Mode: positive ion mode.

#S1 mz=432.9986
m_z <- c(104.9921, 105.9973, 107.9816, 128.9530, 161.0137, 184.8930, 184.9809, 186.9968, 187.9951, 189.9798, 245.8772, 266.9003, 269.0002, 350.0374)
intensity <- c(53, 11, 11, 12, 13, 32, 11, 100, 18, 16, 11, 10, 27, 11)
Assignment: Reads as salt cluster ion (C10H15O10Na6+). A better scan would help confirm this. Observed at 539 s.

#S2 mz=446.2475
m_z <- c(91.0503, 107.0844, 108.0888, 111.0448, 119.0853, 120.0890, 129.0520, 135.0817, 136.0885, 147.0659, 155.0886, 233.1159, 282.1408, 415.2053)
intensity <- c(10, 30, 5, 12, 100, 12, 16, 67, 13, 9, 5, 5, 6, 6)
label <- c(NA, "C8H11+", NA, "C6H7O2+", "C9H11+", NA, NA, "C9H11O+", NA, "C6H11O4+", NA, "C14H17O3+", NA, NA)
Assignment: Likely formula C25H32O6 ([M+NH4]+, ion C25H36NO6+). A better scan would help confirm this. Observed at 382 s.
Candidates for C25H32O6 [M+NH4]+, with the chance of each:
0.10 Cc1ccc(C2OC(C(O)CO)C3OC(c4ccc(C)c(C)c4)OC(C)C3O2)cc1C
0.07 Cc1ccc(C2OC3COC(c4ccc(C(C)C)cc4)OC3C(C(O)CO)O2)cc1C
0.04 Cc1ccc(C2OCC3OC(c4ccc(C(C)C)cc4)OC(C(O)CO)C3O2)cc1C
0.79 something else

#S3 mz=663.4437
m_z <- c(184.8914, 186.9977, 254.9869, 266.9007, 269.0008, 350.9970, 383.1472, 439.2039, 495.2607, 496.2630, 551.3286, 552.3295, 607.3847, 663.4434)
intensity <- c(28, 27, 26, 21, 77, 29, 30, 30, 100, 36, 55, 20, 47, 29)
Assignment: Tentative composition C42H64O4P+. A better scan would help confirm this. Observed at 555 s.

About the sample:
Mass spectrometer: impact
Material: sea surface water
Method: injection 20 uL
Extract: C18 solid-phase filter
Data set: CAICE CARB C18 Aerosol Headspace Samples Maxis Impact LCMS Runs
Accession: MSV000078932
